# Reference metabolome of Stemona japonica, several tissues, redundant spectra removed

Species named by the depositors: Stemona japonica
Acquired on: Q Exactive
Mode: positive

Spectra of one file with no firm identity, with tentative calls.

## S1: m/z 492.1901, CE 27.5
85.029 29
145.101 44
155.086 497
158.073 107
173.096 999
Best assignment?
Fragments with one fitting formula: 155.086 C12H11+. Ranked ion formulas (unconfirmed): C21H34NO10S+ (91% of fragment height).

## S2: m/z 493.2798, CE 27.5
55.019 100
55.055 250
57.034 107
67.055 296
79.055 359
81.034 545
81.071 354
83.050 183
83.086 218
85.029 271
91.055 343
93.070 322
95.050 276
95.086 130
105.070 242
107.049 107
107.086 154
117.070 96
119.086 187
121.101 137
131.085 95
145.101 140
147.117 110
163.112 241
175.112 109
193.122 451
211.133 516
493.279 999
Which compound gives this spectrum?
Ion formula probably C27H41O8+. (p = 0.81).
Annotated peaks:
  m/z 493.279 C27H41O8+ (precursor)
  m/z 211.133 C12H19O3+
  m/z 193.122 C12H17O2+
  m/z 175.112 C12H15O+
  m/z 163.112 C11H15O+
  m/z 147.117 C11H15+
  m/z 145.101 C11H13+
  m/z 131.085 C10H11+
  m/z 121.101 C9H13+
  m/z 119.086 C9H11+
  m/z 117.070 C9H9+
  m/z 107.086 C8H11+
  m/z 107.049 C7H7O+
  m/z 105.070 C8H9+
  m/z 95.086 C7H11+
  m/z 95.050 C6H7O+
  m/z 93.070 C7H9+
  m/z 91.055 C7H7+
  m/z 85.029 C4H5O2+
  m/z 83.086 C6H11+
  m/z 83.050 C5H7O+
  m/z 81.071 C6H9+
  m/z 81.034 C5H5O+
  m/z 79.055 C6H7+
  m/z 67.055 C5H7+
  m/z 57.034 C3H5O+
  m/z 55.055 C4H7+
  m/z 55.019 C3H3O+

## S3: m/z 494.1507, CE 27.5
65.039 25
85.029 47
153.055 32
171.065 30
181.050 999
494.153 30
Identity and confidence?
Ion C19H28NO14+, likely [M+NH4]+ of C19H24O14; structure open. Class: Tannins. (p = 0.78).
Annotated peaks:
  m/z 494.153 C19H28NO14+ (precursor)
  m/z 181.050 C9H9O4+
  m/z 85.029 C4H5O2+

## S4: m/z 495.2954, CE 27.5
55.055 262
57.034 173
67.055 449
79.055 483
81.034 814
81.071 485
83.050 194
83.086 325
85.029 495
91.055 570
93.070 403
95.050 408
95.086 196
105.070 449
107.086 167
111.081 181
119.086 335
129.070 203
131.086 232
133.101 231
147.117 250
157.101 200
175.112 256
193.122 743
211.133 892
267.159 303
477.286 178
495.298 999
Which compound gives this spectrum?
Ion formula probably C27H43O8+. (p = 0.83).
Annotated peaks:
  m/z 495.298 C27H43O8+ (precursor)
  m/z 477.286 C27H41O7+
  m/z 267.159 C15H23O4+
  m/z 211.133 C12H19O3+
  m/z 193.122 C12H17O2+
  m/z 175.112 C12H15O+
  m/z 157.101 C12H13+
  m/z 147.117 C11H15+
  m/z 133.101 C10H13+
  m/z 131.086 C10H11+
  m/z 129.070 C10H9+
  m/z 119.086 C9H11+
  m/z 111.081 C7H11O+
  m/z 107.086 C8H11+
  m/z 105.070 C8H9+
  m/z 95.086 C7H11+
  m/z 95.050 C6H7O+
  m/z 93.070 C7H9+
  m/z 91.055 C7H7+
  m/z 85.029 C4H5O2+
  m/z 83.086 C6H11+
  m/z 83.050 C5H7O+
  m/z 81.071 C6H9+
  m/z 81.034 C5H5O+
  m/z 79.055 C6H7+
  m/z 67.055 C5H7+
  m/z 57.034 C3H5O+
  m/z 55.055 C4H7+

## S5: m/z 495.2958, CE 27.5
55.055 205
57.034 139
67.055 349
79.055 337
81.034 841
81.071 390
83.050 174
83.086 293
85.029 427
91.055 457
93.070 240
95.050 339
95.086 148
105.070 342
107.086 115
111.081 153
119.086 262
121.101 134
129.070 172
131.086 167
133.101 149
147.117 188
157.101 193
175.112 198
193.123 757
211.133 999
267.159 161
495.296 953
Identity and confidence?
Ion formula probably C27H43O8+. (p = 0.83).
Annotated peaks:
  m/z 495.296 C27H43O8+ (precursor)
  m/z 267.159 C15H23O4+
  m/z 211.133 C12H19O3+
  m/z 193.123 C12H17O2+
  m/z 175.112 C12H15O+
  m/z 157.101 C12H13+
  m/z 147.117 C11H15+
  m/z 133.101 C10H13+
  m/z 131.086 C10H11+
  m/z 129.070 C10H9+
  m/z 121.101 C9H13+
  m/z 119.086 C9H11+
  m/z 111.081 C7H11O+
  m/z 107.086 C8H11+
  m/z 105.070 C8H9+
  m/z 95.086 C7H11+
  m/z 95.050 C6H7O+
  m/z 93.070 C7H9+
  m/z 91.055 C7H7+
  m/z 85.029 C4H5O2+
  m/z 83.086 C6H11+
  m/z 83.050 C5H7O+
  m/z 81.071 C6H9+
  m/z 81.034 C5H5O+
  m/z 79.055 C6H7+
  m/z 67.055 C5H7+
  m/z 57.034 C3H5O+
  m/z 55.055 C4H7+

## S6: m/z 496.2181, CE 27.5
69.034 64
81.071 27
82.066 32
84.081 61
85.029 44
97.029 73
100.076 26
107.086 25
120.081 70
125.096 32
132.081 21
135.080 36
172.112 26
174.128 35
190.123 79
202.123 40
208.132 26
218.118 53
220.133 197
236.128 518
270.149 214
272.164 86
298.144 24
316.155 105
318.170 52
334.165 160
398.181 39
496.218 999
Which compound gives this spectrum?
Ion formula probably C24H34NO10+. (p = 0.83).
Annotated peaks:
  m/z 496.218 C24H34NO10+ (precursor)
  m/z 398.181 C19H28NO8+
  m/z 334.165 C18H24NO5+
  m/z 318.170 C18H24NO4+
  m/z 316.155 C18H22NO4+
  m/z 298.144 C18H20NO3+
  m/z 272.164 C17H22NO2+
  m/z 270.149 C17H20NO2+
  m/z 236.128 C13H18NO3+
  m/z 220.133 C13H18NO2+
  m/z 218.118 C13H16NO2+
  m/z 208.132 C12H18NO2+
  m/z 202.123 C13H16NO+
  m/z 190.123 C12H16NO+
  m/z 174.128 C12H16N+
  m/z 172.112 C12H14N+
  m/z 135.080 C9H11O+
  m/z 132.081 C9H10N+
  m/z 125.096 C8H13O+
  m/z 120.081 C8H10N+
  m/z 107.086 C8H11+
  m/z 100.076 C5H10NO+
  m/z 97.029 C5H5O2+
  m/z 85.029 C4H5O2+
  m/z 84.081 C5H10N+
  m/z 82.066 C5H8N+
  m/z 81.071 C6H9+
  m/z 69.034 C4H5O+

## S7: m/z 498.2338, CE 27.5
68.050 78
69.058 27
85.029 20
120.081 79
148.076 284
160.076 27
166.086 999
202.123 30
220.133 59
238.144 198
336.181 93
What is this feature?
Ion formula probably C24H36NO10+. (p = 0.51).
Annotated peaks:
  m/z 336.181 C18H26NO5+
  m/z 238.144 C13H20NO3+
  m/z 220.133 C13H18NO2+
  m/z 166.086 C9H12NO2+
  m/z 148.076 C9H10NO+
  m/z 120.081 C8H10N+
  m/z 68.050 C4H6N+

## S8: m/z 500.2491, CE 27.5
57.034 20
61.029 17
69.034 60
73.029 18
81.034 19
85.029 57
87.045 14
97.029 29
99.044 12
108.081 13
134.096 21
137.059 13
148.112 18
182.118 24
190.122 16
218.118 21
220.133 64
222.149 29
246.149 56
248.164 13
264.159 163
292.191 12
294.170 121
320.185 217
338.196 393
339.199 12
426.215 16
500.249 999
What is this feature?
Ion C24H38NO10+, likely [M+H]+ of C24H37NO10; structure open. (p = 0.88).
Annotated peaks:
  m/z 500.249 C24H38NO10+ (precursor)
  m/z 338.196 C18H28NO5+
  m/z 320.185 C18H26NO4+
  m/z 294.170 C16H24NO4+
  m/z 264.159 C15H22NO3+
  m/z 246.149 C15H20NO2+
  m/z 222.149 C13H20NO2+
  m/z 220.133 C13H18NO2+
  m/z 218.118 C13H16NO2+
  m/z 190.122 C12H16NO+
  m/z 182.118 C10H16NO2+
  m/z 148.112 C10H14N+
  m/z 134.096 C9H12N+
  m/z 97.029 C5H5O2+
  m/z 85.029 C4H5O2+
  m/z 81.034 C5H5O+
  m/z 73.029 C3H5O2+
  m/z 69.034 C4H5O+
  m/z 61.029 C2H5O2+
  m/z 57.034 C3H5O+

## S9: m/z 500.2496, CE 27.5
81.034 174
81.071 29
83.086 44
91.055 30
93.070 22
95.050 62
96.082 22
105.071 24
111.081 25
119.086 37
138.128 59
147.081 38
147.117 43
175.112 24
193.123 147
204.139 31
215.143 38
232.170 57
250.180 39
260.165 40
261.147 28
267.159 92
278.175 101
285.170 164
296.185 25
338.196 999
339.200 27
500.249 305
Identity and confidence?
Neutral losses: C6H10O5 to 338.196. Ranked ion formulas (unconfirmed): C24H38NO10+ (83% of fragment height). Under C24H38NO10+: main product ions: 338.196 C18H28NO5+, 285.170 C15H25O5+, 278.175 C16H24NO3+, 267.159 C15H23O4+, 260.165 C16H22NO2+, 232.170 C15H22NO+, 193.123 C12H17O2+, 147.117 C11H15+, 95.050 C6H7O+, 83.086 C6H11+, 81.034 C5H5O+.

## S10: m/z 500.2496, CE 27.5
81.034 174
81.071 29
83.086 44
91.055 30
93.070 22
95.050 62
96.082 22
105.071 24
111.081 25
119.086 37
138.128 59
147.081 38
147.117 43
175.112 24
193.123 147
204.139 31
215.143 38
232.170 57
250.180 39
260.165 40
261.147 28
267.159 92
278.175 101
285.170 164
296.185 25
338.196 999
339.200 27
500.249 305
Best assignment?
Neutral losses: C6H10O5 to 338.196. Ranked ion formulas (unconfirmed): C24H38NO10+ (83% of fragment height). Under C24H38NO10+: fragments: 338.196 C18H28NO5+, 285.170 C15H25O5+, 278.175 C16H24NO3+, 267.159 C15H23O4+, 260.165 C16H22NO2+, 232.170 C15H22NO+, 193.123 C12H17O2+, 147.117 C11H15+, 95.050 C6H7O+, 83.086 C6H11+, 81.034 C5H5O+.

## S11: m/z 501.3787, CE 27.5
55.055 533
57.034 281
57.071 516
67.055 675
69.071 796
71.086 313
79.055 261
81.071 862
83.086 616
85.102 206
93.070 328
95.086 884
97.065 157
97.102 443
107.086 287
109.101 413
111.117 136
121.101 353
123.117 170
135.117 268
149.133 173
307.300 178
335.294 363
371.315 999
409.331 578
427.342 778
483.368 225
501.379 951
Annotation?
Neutral losses: H2O to 483.368. Fragments with one fitting formula: 149.133 C11H17+, 135.117 C10H15+, 123.117 C9H15+, 121.101 C9H13+, 111.117 C8H15+, 109.101 C8H13+, 107.086 C8H11+, 97.102 C7H13+, 97.065 C6H9O+, 95.086 C7H11+, 93.070 C7H9+, 79.055 C6H7+.

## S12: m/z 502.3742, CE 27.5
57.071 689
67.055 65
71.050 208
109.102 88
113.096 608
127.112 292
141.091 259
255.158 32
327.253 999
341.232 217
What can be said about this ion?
Ion formula probably C27H52NO7+.
Annotated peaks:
  m/z 341.232 C19H33O5+
  m/z 327.253 C19H35O4+
  m/z 141.091 C8H13O2+
  m/z 127.112 C8H15O+
  m/z 113.096 C7H13O+
  m/z 109.102 C8H13+
  m/z 71.050 C4H7O+
  m/z 67.055 C5H7+
  m/z 57.071 C4H9+

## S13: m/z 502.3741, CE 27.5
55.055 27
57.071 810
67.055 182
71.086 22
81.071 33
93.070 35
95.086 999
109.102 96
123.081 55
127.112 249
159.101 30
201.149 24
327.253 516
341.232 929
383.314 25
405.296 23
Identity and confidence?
Ion formula probably C27H52NO7+.
Annotated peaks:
  m/z 341.232 C19H33O5+
  m/z 327.253 C19H35O4+
  m/z 127.112 C8H15O+
  m/z 123.081 C8H11O+
  m/z 109.102 C8H13+
  m/z 95.086 C7H11+
  m/z 67.055 C5H7+
  m/z 57.071 C4H9+

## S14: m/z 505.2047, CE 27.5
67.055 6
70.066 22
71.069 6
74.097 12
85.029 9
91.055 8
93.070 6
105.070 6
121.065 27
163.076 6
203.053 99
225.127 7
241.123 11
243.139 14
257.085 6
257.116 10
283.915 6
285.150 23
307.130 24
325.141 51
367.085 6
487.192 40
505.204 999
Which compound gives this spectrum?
Neutral losses: C6H12O6 to 325.141. Fragments with one fitting formula: 121.065 C8H9O+, 105.070 C8H9+, 93.070 C7H9+, 91.055 C7H7+.

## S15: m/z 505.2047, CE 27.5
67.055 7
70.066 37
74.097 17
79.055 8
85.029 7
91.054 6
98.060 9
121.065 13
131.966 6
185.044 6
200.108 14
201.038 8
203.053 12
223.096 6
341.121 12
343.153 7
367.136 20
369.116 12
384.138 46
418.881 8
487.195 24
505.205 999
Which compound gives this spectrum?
Neutral losses: H2O to 487.195, C6H10O5 to 343.153. Fragments with one fitting formula: 121.065 C8H9O+, 98.060 C5H8NO+, 91.054 C7H7+, 85.029 C4H5O2+, 79.055 C6H7+.
